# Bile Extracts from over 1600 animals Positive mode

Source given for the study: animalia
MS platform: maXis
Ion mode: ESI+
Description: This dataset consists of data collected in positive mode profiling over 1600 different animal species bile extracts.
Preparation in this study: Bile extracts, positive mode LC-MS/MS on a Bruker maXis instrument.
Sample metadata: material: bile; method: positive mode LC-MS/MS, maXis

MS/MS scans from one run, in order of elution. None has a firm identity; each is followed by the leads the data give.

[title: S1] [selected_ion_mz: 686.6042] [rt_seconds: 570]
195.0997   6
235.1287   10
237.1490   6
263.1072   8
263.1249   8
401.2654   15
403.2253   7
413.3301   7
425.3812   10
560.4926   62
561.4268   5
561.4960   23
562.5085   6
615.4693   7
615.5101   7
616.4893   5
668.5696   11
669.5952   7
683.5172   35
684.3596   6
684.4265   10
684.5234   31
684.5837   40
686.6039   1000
Reads as inorganic or metal-containing ion. A better scan would help confirm this.

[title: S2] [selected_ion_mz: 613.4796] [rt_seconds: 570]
161.1343   25
193.1261   20
195.1727   22
221.1159   21
231.1397   21
237.1609   17
240.2721   31
261.2143   26
266.2682   21
268.2486   19
283.2601   37 [C18H35O2+]
284.2687   31
292.2938   17
303.1992   31
317.2080   184
318.1958   50
318.2502   20
319.2044   47
319.2234   58
321.2386   25
329.2065   29
331.2226   157
332.2178   18
333.2370   887 [C19H34NaO3+]
334.2396   199
335.2488   66
336.2722   26
344.2483   17
357.2360   95 [C21H34NaO3+]
358.2431   38
413.3260   17
503.3644   19
595.5009   18
611.3772   33
611.4589   173
613.4791   1000 [C37H66NaO5+ precursor]
Tentative composition C37H66NaO5+. A better scan would help confirm this.

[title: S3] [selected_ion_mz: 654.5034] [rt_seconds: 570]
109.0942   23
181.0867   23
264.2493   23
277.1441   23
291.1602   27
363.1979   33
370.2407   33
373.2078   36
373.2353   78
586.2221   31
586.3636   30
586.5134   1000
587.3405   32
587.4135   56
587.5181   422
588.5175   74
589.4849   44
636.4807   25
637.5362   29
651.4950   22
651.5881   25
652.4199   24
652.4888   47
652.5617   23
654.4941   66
Reads as inorganic or metal-containing ion.

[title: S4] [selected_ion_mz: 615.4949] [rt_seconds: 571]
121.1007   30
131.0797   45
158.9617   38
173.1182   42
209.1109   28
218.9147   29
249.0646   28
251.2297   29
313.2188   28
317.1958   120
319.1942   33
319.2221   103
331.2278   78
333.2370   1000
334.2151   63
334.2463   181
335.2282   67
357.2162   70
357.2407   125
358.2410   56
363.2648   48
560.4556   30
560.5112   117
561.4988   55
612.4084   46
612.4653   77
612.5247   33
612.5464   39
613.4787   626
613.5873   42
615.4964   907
Tentative composition C39H67O5+.

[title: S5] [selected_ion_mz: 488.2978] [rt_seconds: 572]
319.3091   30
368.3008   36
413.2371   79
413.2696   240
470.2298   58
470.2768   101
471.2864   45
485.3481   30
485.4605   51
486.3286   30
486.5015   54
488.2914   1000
[M+Na]+ of C26H43NO6; a weak lead is glycocholic acid, CC(CCC(=O)NCC(=O)O)C1CCC2C3C(O)CC4CC(O)CCC4(C)C3CC(O)C12C or something close to it.

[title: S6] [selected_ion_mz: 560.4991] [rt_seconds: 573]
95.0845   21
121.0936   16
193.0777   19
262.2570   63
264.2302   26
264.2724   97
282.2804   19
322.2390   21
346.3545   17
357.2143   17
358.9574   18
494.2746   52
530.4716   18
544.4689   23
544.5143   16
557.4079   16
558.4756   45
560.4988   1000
Composition C34H67NNaO3+; not identified further. Another ion of the same compound would help confirm this.

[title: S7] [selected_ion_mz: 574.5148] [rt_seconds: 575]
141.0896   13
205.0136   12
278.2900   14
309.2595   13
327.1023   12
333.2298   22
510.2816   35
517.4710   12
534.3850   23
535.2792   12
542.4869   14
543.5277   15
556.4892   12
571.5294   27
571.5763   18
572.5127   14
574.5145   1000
Composition C35H69NNaO3+; not identified further. Another ion of the same compound would help confirm this.

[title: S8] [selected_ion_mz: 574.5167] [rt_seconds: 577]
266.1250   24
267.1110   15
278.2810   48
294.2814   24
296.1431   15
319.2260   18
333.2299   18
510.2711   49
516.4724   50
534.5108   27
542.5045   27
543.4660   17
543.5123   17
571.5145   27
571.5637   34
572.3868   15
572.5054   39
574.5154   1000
Composition C35H69NNaO3+; not identified further. Another ion of the same compound would help confirm this.

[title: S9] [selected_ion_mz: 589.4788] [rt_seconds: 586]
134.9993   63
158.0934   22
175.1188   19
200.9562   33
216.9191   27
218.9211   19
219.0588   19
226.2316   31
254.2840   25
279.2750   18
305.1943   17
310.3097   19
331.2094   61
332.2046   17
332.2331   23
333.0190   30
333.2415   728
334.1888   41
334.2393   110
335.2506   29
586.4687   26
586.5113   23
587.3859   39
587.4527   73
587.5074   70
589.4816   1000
Composition C35H66NaO5+; not identified further. A better scan would help confirm this.

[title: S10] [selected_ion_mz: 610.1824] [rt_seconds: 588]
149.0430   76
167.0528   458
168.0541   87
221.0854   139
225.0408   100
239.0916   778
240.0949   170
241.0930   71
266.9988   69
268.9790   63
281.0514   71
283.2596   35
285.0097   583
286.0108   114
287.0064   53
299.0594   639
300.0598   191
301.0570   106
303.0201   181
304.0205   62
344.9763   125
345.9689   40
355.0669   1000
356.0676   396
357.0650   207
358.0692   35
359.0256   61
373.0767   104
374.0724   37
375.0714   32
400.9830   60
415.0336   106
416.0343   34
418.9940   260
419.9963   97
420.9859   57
Reads as siloxane background ion.

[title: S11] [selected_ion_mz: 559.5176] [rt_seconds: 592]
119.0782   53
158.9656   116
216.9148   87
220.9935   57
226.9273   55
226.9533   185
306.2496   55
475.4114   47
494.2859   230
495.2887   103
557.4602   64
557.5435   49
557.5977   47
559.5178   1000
Reads as inorganic or metal-containing ion. A better scan would help confirm this.

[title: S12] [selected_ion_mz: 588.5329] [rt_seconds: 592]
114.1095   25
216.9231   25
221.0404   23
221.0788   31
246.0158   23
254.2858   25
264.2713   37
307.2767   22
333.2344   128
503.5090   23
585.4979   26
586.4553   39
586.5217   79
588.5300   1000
Composition C36H71NNaO3+; not identified further. Another ion of the same compound would help confirm this.

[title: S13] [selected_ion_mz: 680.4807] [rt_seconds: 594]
363.1750   18
383.1383   48 [C22H24O4P+]
384.1588   10
439.2010   248 [C26H32O4P+]
440.1991   72 [C25H31NO4P+]
495.0854   11
495.2633   1000 [C30H40O4P+]
496.2682   299
497.2666   67
551.3271   859 [C34H48O4P+]
552.3334   311
553.3279   52
607.3893   563 [C38H56O4P+]
608.3939   245
609.4019   47 [C38H58O4P+]
663.3155   13
663.4532   229 [C42H64O4P+]
664.3481   14
664.4577   115
665.4626   32
Likely Tris(2,4-di-tert-butylphenyl)phosphate, CC(C)(C)c1ccc(OP(=O)(Oc2ccc(C(C)(C)C)cc2C(C)(C)C)Oc2ccc(C(C)(C)C)cc2C(C)(C)C)c(C(C)(C)C)c1 (C42H63O4P, [M+NH4]+). Likely class: Organic phosphoric acids and derivatives.
Structure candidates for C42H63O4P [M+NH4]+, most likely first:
- Tris(2,4-di-tert-butylphenyl)phosphate, CC(C)(C)c1ccc(OP(=O)(Oc2ccc(C(C)(C)C)cc2C(C)(C)C)Oc2ccc(C(C)(C)C)cc2C(C)(C)C)c(C(C)(C)C)c1, p=80%
- none of these, p=20%

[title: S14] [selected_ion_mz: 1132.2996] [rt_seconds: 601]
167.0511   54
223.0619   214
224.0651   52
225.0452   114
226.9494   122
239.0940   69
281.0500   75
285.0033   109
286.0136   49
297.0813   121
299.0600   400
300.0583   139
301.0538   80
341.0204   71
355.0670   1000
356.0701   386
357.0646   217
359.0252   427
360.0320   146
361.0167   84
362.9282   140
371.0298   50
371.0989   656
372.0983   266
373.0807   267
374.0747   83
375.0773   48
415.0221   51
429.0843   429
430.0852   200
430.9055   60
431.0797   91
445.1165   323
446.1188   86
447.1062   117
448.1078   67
Reads as siloxane background ion.

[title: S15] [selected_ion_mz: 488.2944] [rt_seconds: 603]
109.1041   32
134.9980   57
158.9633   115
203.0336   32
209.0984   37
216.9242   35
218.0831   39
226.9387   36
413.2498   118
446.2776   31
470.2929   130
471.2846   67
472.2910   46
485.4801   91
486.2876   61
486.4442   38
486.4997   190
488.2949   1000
Tentative composition C26H43NNaO6+. A better scan would help confirm this.

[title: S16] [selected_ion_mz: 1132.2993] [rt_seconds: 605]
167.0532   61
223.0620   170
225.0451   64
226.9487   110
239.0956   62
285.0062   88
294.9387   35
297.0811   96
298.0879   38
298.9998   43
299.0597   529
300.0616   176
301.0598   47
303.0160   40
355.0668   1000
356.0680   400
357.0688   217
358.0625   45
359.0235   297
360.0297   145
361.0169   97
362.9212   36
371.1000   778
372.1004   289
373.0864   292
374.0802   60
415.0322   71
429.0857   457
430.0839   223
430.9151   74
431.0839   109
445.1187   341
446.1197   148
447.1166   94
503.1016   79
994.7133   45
Reads as siloxane background ion.
